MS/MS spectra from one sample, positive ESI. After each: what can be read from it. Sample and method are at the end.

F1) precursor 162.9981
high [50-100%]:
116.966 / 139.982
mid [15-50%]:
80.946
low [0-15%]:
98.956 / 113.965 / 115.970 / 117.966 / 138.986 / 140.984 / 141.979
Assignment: Reads as inorganic or metal-containing ion. It comes off at 0.2 min.

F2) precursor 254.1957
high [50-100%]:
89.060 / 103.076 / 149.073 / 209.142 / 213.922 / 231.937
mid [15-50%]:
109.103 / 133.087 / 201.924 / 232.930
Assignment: Best ion formula, uncertain: C11H28NO5+. Much of the strong signal is not assigned to this ion. It comes off at 0.2 min.

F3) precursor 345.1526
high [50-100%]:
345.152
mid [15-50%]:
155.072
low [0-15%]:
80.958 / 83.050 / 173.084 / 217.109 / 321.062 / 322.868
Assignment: Ion formula C14H26NaO8+; adduct and structure open. Another ion of the same compound would help confirm this. It comes off at 0.2 min.

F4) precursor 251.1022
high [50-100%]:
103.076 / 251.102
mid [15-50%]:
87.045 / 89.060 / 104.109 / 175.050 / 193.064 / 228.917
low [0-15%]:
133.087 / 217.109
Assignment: By mass alone: 104.109 C5H14NO+, 89.060 C4H9O2+, 87.045 C4H7O2+. It comes off at 0.3 min.

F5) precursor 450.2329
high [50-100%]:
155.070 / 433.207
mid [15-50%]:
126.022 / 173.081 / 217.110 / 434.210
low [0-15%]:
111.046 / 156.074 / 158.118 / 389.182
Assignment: [M+NH4]+ of C20H32O10, probably 1,4,7,14,17,20-hexaoxacyclohexacosane-8,13,21,26-tetrone, O=C1CCCCC(=O)OCCOCCOC(=O)CCCCC(=O)OCCOCCO1. Class: Carboxylic acids and derivatives. It comes off at 0.3 min.
Assigned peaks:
  111.046 C6H7O2+
  158.118 C8H16NO2+
  389.182 C18H29O9+ (loss of C2H7NO)
  433.207 C20H33O10+ (loss of NH3)
Ranked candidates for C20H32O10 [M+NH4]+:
  1,4,7,14,17,20-hexaoxacyclohexacosane-8,13,21,26-tetrone, O=C1CCCCC(=O)OCCOCCOC(=O)CCCCC(=O)OCCOCCO1, p=0.72
  something else, p=0.28

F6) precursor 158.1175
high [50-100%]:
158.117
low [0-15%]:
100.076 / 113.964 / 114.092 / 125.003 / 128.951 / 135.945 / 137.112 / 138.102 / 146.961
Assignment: C8H16NO2+; most likely C8H15NO2 as [M+H]+. No structure assigned. A better scan would help confirm this. It comes off at 0.3 min.
Assigned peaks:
  100.076 C5H10NO+ (loss of C3H6O)
  114.092 C6H12NO+ (loss of C2H4O)
  158.117 precursor

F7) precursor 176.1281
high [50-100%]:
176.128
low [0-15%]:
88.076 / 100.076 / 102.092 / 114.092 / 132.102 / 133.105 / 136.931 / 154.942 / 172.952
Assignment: C8H18NO3+; most likely C8H17NO3 as [M+H]+. No structure assigned. It comes off at 0.3 min.
Assigned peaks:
  88.076 C4H10NO+ (loss of C4H8O2)
  100.076 C5H10NO+ (loss of C3H8O2)
  102.092 C5H12NO+ (loss of C3H6O2)
  114.092 C6H12NO+ (loss of C2H6O2)
  132.102 C6H14NO2+ (loss of C2H4O)
  176.128 precursor
Ranked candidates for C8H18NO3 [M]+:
  2-[4-(2-hydroxyethyl)morpholin-4-ium-4-yl]ethanol, OCC[N+]1(CCO)CCOCC1, p=0.10
  something else, p=0.90

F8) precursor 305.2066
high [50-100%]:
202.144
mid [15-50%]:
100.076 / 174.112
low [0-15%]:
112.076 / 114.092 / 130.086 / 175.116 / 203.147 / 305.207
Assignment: Candidate ion formulas, none certain: C14H29N2O5+, score 0.58. If right, neutral C14H28N2O5, [M+H]+. Assuming C14H29N2O5+: peaks explained: 202.144 C10H20NO3+, 174.112 C8H16NO3+, 130.086 C6H12NO2+, 114.092 C6H12NO+, 112.076 C6H10NO+, 100.076 C5H10NO+. It comes off at 0.3 min.

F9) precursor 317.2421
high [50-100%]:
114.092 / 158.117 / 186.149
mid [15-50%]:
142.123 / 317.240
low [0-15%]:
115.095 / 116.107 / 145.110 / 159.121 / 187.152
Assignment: Candidate ion formulas, none certain: C16H33N2O4+, score 0.51. If right, neutral C16H32N2O4, [M+H]+. Assuming C16H33N2O4+: assigned ions: 186.149 C10H20NO2+, 158.117 C8H16NO2+, 142.123 C8H16NO+, 114.092 C6H12NO+. It comes off at 0.3 min.

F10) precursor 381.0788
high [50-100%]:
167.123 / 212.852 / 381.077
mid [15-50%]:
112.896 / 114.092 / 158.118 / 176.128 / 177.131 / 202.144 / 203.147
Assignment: Reads as inorganic or metal-containing ion. A better scan would help confirm this. It comes off at 0.3 min.

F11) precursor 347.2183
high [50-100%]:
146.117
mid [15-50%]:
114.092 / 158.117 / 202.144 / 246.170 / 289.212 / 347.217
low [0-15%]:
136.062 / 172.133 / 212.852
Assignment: Candidate ion formulas, none certain: C16H31N2O6+, score 0.18. It comes off at 0.3 min.

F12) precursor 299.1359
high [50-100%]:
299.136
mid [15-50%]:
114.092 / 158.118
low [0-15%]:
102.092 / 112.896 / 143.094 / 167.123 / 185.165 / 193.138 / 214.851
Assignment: Best ion formula, uncertain: C12H24KN2O4+. Another ion of the same compound would help confirm this. It comes off at 0.3 min.
Assigned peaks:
  102.092 C5H12NO+
  114.092 C6H12NO+
  158.118 C8H16NO2+
  185.165 C10H21N2O+
  299.136 precursor

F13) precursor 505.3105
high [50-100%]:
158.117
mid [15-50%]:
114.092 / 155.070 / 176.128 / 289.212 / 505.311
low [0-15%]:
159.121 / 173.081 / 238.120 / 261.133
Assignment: Best ion formula, uncertain: C24H45N2O9+. It comes off at 0.3 min.
Assigned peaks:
  114.092 C6H12NO+
  158.117 C8H16NO2+
  176.128 C8H18NO3+
  261.133 C12H21O6+
  289.212 C14H29N2O4+
  505.311 precursor

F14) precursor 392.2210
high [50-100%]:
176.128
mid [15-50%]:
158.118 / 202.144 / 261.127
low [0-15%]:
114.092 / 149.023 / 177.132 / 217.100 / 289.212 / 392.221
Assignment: Candidate ion formulas, none certain: C17H34N3O5S+, score 0.16. It comes off at 0.3 min.

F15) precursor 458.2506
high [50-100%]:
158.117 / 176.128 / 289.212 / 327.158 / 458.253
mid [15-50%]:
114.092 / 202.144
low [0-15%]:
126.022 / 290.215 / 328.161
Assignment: Candidate ion formulas, none certain: C21H36N3O8+, score 0.14. It comes off at 0.4 min.

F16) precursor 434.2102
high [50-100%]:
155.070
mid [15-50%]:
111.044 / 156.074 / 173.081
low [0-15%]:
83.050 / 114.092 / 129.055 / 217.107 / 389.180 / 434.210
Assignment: C20H33O10+; most likely C20H32O10 as [M+H]+. No structure assigned. What was isolated is the M+1 isotope of that ion. It comes off at 0.4 min.

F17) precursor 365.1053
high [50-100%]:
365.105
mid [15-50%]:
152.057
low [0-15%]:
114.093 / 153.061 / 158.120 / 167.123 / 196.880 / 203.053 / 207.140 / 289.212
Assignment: Ion formula C12H22NaO11+; adduct and structure open. A better scan would help confirm this. It comes off at 0.4 min.

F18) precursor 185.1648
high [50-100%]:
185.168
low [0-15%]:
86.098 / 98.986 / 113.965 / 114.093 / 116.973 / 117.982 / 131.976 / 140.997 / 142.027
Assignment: By mass alone: 86.098 C5H12N+. It comes off at 0.4 min.

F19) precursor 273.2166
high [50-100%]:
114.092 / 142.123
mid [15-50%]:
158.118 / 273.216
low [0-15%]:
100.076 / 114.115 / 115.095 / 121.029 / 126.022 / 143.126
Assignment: Candidate ion formulas, none certain: C14H29N2O3+, score 0.24. It comes off at 0.4 min.

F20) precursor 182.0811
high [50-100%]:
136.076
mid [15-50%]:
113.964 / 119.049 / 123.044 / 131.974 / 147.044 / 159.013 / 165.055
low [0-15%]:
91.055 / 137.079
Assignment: [M+H]+ of C9H11NO3, probably Tyrosine, NC(Cc1ccc(O)cc1)C(=O)O. Class: Carboxylic acids and derivatives. It comes off at 0.4 min.
Assigned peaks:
  91.055 C7H7+ benzyl/tropylium
  119.049 C8H7O+ (loss of CH5NO2)
  123.044 C7H7O2+ (loss of C2H5NO)
  136.076 C8H10NO+ tyrosine immonium
  147.044 C9H7O2+ (loss of H2O + NH3)
  165.055 C9H9O3+ (loss of NH3)
Ranked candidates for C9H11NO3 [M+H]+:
  Tyrosine, NC(Cc1ccc(O)cc1)C(=O)O, p=0.85
  something else, p=0.15

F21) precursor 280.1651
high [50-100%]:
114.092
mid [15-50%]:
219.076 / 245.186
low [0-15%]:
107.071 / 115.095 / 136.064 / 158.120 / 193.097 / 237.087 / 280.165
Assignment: C14H22N3O3+; most likely C14H21N3O3 as [M+H]+. No structure assigned. It comes off at 0.5 min.
Assigned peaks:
  107.071 C4H11O3+
  114.092 C6H12NO+
  158.120 C8H16NO2+
  193.097 C10H13N2O2+ (loss of C4H9NO)
  280.165 precursor

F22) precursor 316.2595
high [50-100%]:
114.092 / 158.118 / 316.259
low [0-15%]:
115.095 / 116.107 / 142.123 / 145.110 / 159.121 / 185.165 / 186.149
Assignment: Candidate ion formulas, none certain: C16H34N3O3+, score 0.46. It comes off at 0.5 min.

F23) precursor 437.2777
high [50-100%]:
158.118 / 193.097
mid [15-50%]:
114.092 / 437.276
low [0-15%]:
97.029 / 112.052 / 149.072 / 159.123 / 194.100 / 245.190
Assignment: Best ion formula, uncertain: C22H37N4O5+. It comes off at 0.5 min.
Assigned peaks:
  97.029 C5H5O2+
  114.092 C6H12NO+
  149.072 C8H9N2O+
  158.118 C8H16NO2+
  193.097 C10H13N2O2+
  245.190 C17H25O+
  437.276 precursor

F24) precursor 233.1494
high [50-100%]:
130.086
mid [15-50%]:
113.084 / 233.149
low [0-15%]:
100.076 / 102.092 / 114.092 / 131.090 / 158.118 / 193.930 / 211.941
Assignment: C10H21N2O4+; most likely C10H20N2O4 as [M+H]+. No structure assigned. It comes off at 0.5 min.
Assigned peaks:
  102.092 C5H12NO+
  114.092 C6H12NO+
  130.086 C6H12NO2+
  233.149 precursor
Ranked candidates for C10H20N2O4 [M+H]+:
  [O-][N+]1(CC[N+]2([O-])CCOCC2)CCOCC1 (in silico), p=0.12
  something else, p=0.88

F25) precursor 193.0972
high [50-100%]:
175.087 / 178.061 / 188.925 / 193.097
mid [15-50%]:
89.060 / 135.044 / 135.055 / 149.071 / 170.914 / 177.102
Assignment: C10H13N2O2+; most likely C10H12N2O2 as [M+H]+. No structure assigned. It comes off at 0.6 min.

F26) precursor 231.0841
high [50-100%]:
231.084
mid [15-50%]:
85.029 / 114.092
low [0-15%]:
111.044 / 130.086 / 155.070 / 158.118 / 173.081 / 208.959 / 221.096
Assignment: C9H12N4NaO2+; most likely C9H12N4O2 as [M+Na]+. No structure assigned. A better scan would help confirm this. It comes off at 0.6 min.
Assigned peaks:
  85.029 C4H5O2+
  111.044 C6H7O2+
  114.092 C6H12NO+
  231.084 precursor

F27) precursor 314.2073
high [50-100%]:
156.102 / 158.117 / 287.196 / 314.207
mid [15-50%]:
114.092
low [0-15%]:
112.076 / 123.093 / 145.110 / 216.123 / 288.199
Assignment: Candidate ion formulas, none certain: C15H28N3O4+, score 0.22. Precursor loses HCN to 287.196. By mass alone: 123.093 C7H11N2+. It comes off at 0.6 min.

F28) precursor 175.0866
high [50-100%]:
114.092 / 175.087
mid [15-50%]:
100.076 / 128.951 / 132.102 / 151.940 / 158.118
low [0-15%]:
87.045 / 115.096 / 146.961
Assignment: Best ion formula, uncertain: C10H11N2O+. This spectrum alone may not be enough to confirm it. It comes off at 0.6 min.

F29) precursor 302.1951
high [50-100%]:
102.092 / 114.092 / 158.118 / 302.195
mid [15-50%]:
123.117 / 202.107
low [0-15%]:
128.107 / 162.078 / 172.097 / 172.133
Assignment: C15H28NO5+; most likely C15H27NO5 as [M+H]+. No structure assigned. A better scan would help confirm this. It comes off at 0.6 min.
Assigned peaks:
  102.092 C5H12NO+
  114.092 C6H12NO+
  123.117 C9H15+
  128.107 C7H14NO+
  158.118 C8H16NO2+
  162.078 C6H12NO4+
  172.097 C8H14NO3+
  172.133 C9H18NO2+
  202.107 C9H16NO4+
  302.195 precursor
Ranked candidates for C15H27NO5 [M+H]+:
  CC1(C)CC(O)CC(C)(C)N1CCOC(=O)CCC(=O)O, p=0.42
  something else, p=0.58

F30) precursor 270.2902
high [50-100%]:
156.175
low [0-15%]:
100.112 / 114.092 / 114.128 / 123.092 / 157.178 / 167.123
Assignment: Best ion formula, uncertain: C16H36N3+. It comes off at 0.6 min.
Assigned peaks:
  156.175 C10H22N+

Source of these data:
Organism or sample type: Homo sapiens
Acquired on: Q Exactive
Study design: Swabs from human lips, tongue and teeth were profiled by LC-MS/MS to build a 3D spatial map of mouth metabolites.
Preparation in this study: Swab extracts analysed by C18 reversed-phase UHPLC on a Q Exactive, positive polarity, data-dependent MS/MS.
Material: mouth swab
Method: C18 RP-UHPLC, Q Exactive, positive mode
Study: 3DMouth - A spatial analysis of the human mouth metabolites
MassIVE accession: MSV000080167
